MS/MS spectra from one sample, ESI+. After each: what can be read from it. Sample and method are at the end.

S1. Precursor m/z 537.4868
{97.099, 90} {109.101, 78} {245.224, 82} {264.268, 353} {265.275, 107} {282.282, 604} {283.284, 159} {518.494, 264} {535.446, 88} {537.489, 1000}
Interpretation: Ion formula probably C34H65O4+. This ion alone may not settle the call. Some main peaks are unassigned, so the spectrum may be mixed. Elutes at 9.5 min.

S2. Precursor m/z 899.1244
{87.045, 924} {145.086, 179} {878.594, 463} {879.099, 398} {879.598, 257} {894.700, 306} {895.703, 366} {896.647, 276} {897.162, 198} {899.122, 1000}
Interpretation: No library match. Formula: undetermined. Small ions: 87.045 C4H7O2+. Elutes at 9.5 min.

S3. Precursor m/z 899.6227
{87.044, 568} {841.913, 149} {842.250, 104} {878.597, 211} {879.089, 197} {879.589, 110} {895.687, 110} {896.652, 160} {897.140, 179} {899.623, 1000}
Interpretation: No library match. Formula: undetermined. Small ions: 87.044 C4H7O2+. Elutes at 9.5 min.

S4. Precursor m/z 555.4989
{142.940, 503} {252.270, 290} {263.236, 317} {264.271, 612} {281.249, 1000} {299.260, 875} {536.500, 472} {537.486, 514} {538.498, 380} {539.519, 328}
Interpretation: The ion is C34H67O5+. Some main peaks are unassigned, so the spectrum may be mixed. Elutes at 9.5 min.

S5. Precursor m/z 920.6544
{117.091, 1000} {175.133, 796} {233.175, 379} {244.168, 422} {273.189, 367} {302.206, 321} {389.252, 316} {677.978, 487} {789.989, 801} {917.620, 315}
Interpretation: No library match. Formula: undetermined. Small ions: 117.091 C6H13O2+. Elutes at 9.5 min.

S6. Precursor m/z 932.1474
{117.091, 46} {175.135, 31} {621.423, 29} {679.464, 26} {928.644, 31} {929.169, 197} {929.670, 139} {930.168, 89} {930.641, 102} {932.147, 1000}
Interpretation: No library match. Formula: undetermined. Elutes at 9.5 min.

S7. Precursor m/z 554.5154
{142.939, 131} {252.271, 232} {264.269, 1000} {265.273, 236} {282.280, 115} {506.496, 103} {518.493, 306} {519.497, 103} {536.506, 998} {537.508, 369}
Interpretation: A weak lead: Cer 34:1;O3, C34H67NO4, [M+H]+. A better scan would help confirm this. Estimated probability 0.69. Elutes at 9.5 min.

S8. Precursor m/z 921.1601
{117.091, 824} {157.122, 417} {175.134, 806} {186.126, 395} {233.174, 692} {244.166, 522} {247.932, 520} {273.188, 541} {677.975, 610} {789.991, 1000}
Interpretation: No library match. Formula: undetermined. Elutes at 9.6 min.

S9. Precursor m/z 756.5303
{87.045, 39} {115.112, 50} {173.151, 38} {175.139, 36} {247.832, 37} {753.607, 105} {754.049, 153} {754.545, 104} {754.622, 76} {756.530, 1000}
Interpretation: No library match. Formula: undetermined. Small ions: 115.112 C7H15O+. Elutes at 9.6 min.

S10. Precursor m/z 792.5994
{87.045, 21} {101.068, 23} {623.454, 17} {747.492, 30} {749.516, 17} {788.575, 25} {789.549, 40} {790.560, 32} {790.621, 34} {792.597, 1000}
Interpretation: Ion formula probably C44H83NNaO9+. This ion alone may not settle the call. Elutes at 9.6 min.

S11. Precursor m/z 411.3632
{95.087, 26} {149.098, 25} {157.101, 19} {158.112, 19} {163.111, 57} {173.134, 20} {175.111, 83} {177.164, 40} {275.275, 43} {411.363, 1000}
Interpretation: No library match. Formula: undetermined. Small ions: 157.101 C12H13+, 95.087 C7H11+. Elutes at 9.6 min.

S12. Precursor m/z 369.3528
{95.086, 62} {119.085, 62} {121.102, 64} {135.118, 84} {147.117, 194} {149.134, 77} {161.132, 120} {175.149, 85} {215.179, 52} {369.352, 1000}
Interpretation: The ion is C27H45+. A better scan would help confirm this. Estimated probability 0.98. Elutes at 9.6 min.

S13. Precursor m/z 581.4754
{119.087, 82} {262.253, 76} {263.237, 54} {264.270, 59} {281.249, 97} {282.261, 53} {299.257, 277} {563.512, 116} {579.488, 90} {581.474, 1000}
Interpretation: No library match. Formula: undetermined. Small ions: 119.087 C9H11+. Elutes at 9.6 min.

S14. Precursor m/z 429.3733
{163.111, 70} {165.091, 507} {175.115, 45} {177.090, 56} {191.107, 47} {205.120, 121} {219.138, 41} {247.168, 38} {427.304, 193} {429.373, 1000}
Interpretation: The ion is C29H49O2+. A better scan would help confirm this. Estimated probability 0.97. Elutes at 9.6 min.

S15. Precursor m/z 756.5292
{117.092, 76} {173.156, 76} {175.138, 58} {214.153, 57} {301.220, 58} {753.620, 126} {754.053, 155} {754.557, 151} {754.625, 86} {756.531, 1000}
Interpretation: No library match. Formula: undetermined. Small ions: 117.092 C6H13O2+. Elutes at 9.6 min.

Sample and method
Sample origin: Homo sapiens
Mass spectrometer: maXis
Study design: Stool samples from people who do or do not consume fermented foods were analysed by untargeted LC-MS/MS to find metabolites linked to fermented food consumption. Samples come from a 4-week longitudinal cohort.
Material: feces
Study: Danone fermentation study
Keywords: fecal, fermentation, fermented foods
